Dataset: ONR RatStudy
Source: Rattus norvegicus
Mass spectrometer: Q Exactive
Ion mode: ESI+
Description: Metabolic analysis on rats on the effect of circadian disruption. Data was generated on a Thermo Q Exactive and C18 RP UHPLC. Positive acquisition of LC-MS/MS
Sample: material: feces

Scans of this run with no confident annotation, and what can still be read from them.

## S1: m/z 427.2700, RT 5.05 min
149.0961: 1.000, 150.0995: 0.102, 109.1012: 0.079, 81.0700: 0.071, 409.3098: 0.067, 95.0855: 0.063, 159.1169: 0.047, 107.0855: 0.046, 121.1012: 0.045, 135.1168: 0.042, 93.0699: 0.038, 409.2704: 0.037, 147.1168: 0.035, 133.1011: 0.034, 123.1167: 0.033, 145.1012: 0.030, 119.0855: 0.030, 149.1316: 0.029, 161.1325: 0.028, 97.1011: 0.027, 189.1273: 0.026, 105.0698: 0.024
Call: Small ions: 109.1012 C8H13+, 95.0855 C7H11+, 81.0700 C6H9+. Tentative formulas, best first: C23H39O7+ (score 0.25, explains 85%). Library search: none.

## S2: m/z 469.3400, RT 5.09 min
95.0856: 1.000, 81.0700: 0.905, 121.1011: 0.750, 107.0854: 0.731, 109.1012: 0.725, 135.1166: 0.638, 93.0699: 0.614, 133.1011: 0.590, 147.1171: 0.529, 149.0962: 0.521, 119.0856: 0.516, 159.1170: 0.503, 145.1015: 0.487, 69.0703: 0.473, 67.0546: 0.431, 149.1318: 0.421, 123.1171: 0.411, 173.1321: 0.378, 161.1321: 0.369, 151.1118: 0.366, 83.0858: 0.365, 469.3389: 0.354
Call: Small ions: 161.1321 C12H17+, 159.1170 C12H15+, 147.1171 C11H15+, 145.1015 C11H13+, 135.1166 C10H15+, 133.1011 C10H13+, 123.1171 C9H15+, 119.0856 C9H11+, 109.1012 C8H13+, 107.0854 C8H11+, 95.0856 C7H11+, 93.0699 C7H9+, 83.0858 C6H11+, 81.0700 C6H9+, 69.0703 C5H9+, 67.0546 C5H7+. Tentative formulas, best first: C29H45N2O3+ (score 0.12, explains 100%). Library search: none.

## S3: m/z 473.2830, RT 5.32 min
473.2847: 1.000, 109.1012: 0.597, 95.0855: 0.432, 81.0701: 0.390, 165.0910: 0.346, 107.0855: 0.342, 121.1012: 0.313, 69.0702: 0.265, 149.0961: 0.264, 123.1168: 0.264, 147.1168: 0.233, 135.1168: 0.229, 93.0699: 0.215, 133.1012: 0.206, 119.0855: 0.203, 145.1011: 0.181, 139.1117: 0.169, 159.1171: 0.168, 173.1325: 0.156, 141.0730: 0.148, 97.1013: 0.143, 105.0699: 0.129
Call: Small ions: 173.1325 C13H17+, 159.1171 C12H15+, 147.1168 C11H15+, 145.1011 C11H13+, 135.1168 C10H15+, 133.1012 C10H13+, 123.1168 C9H15+, 119.0855 C9H11+, 109.1012 C8H13+, 107.0855 C8H11+, 105.0699 C8H9+, 97.1013 C7H13+, 95.0855 C7H11+, 93.0699 C7H9+, 81.0701 C6H9+, 69.0702 C5H9+. Tentative formulas, best first: C27H41N2O3S+ (score 0.16, explains 100%). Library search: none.

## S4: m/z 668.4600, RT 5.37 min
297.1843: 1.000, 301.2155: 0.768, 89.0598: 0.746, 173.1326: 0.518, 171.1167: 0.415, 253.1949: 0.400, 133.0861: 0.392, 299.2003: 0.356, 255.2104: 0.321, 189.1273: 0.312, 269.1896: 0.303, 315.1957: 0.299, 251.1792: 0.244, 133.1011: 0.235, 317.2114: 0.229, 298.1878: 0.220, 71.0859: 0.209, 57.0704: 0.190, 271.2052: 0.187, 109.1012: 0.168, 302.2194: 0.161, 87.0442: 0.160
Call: Small ions: 173.1326 C13H17+, 171.1167 C13H15+, 133.1011 C10H13+, 109.1012 C8H13+, 89.0598 C4H9O2+, 87.0442 C4H7O2+, 71.0859 C5H11+, 57.0704 C4H9+. Often a marker: 89.0598 (polyethylene glycol unit); isomers are possible. Tentative formulas, best first: C33H66NO12+ (score 0.15, explains 100%). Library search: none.

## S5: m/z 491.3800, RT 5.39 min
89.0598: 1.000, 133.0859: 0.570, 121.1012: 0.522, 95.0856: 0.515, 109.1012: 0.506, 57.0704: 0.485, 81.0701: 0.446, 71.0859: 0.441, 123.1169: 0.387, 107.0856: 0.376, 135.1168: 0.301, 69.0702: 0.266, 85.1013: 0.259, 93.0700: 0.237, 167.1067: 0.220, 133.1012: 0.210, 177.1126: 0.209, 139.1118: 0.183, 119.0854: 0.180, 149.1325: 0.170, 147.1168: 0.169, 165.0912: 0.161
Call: Small ions: 149.1325 C11H17+, 147.1168 C11H15+, 135.1168 C10H15+, 133.1012 C10H13+, 123.1169 C9H15+, 119.0854 C9H11+, 109.1012 C8H13+, 107.0856 C8H11+, 95.0856 C7H11+, 93.0700 C7H9+, 89.0598 C4H9O2+, 85.1013 C6H13+, 81.0701 C6H9+, 71.0859 C5H11+, 69.0702 C5H9+, 57.0704 C4H9+. Often a marker: 89.0598 (polyethylene glycol unit); isomers are possible. No formula scored well. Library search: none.

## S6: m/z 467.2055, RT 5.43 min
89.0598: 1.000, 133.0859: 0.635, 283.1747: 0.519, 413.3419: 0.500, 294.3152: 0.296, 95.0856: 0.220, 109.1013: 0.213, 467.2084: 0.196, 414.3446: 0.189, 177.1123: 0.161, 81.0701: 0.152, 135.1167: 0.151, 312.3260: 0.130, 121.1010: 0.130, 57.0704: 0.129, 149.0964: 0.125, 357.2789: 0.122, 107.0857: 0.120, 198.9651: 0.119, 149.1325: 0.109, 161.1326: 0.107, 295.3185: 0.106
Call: Small ions: 161.1326 C12H17+, 149.1325 C11H17+, 135.1167 C10H15+, 109.1013 C8H13+, 107.0857 C8H11+, 95.0856 C7H11+, 89.0598 C4H9O2+, 81.0701 C6H9+, 57.0704 C4H9+. Often a marker: 89.0598 (polyethylene glycol unit); isomers are possible. Tentative formulas, best first: C27H31O7+ (score 0.16, explains 71%). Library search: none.

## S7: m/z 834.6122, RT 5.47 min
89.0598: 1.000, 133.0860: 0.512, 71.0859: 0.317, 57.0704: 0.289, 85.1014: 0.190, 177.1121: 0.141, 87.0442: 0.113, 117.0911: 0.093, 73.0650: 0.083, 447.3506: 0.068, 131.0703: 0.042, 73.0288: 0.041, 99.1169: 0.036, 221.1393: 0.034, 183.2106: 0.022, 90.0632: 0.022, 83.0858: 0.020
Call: C41H88NO15+; most likely C41H84O15 as [M+NH4]+. No structure assigned. Likely class: Organooxygen compounds.
Structure candidates for C41H84O15 [M+NH4]+, most likely first: CCCCCCCCCCCCCOCCOCCOCCOCCOCCOCCOCCOCCOCCOCCOCCOCCOCCOCCO 28%; CC(C)CCCCCCCCCCOCCOCCOCCOCCOCCOCCOCCOCCOCCOCCOCCOCCOCCOCCO 6%; other 66%
Fragment ions: 177.1121: C8H17O4+; 133.0860: C6H13O3+; 131.0703: C6H11O3+; 117.0911: C6H13O2+; 89.0598: C4H9O2+; 87.0442: C4H7O2+; 85.1014: C6H13+; 73.0650: C4H9O+; 73.0288: C3H5O2+; 71.0859: C5H11+; 57.0704: C4H9+

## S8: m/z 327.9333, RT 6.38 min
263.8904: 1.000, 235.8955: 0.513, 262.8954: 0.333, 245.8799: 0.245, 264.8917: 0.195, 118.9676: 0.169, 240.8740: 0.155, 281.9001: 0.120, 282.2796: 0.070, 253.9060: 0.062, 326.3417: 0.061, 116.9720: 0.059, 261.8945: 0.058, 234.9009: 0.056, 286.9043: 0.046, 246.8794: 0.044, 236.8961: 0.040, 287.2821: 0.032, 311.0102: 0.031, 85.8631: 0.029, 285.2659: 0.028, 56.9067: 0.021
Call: Likely inorganic or metal-containing ion.

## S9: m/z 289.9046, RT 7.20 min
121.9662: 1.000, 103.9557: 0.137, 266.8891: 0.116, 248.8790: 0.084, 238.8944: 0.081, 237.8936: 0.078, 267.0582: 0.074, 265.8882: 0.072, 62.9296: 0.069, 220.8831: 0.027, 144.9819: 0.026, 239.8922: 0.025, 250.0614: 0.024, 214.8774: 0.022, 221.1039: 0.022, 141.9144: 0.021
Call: Likely inorganic or metal-containing ion.

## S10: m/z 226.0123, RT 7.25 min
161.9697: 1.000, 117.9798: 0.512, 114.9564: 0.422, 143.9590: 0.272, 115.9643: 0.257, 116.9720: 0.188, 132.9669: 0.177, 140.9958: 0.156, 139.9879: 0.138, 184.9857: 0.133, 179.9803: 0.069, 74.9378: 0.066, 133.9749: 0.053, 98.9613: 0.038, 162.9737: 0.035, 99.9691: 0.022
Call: Likely inorganic or metal-containing ion.

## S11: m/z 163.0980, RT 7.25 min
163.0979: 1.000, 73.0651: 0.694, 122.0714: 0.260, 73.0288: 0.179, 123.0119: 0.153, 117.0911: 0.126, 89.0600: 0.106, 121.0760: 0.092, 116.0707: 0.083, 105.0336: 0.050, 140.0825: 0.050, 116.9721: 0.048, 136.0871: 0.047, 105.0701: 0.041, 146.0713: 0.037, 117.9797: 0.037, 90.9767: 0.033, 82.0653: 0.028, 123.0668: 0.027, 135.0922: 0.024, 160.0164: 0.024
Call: Small ions: 105.0701 C8H9+, 89.0600 C4H9O2+, 73.0288 C3H5O2+. Often a marker: 89.0600 (polyethylene glycol unit); isomers are possible. No formula scored well. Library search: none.

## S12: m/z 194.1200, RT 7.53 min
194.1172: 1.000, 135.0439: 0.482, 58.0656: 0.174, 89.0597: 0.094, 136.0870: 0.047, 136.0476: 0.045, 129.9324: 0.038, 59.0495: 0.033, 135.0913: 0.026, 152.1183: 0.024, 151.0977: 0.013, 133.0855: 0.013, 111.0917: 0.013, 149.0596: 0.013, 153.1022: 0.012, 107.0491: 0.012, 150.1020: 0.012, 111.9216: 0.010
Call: C11H16NO2+; most likely C11H15NO2 as [M+H]+. No structure assigned.
Fragment ions: 194.1172: C11H16NO2+ precursor; 135.0439: C8H7O2+; 59.0495: C3H7O+; 58.0656: C3H8N+

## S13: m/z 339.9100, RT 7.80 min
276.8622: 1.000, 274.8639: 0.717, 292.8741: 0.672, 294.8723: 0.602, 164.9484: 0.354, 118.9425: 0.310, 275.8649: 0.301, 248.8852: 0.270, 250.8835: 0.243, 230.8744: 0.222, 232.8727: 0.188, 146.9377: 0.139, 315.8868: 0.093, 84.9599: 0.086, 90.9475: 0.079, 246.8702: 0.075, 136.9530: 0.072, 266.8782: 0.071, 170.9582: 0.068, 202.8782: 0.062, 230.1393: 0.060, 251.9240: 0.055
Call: Likely inorganic or metal-containing ion.
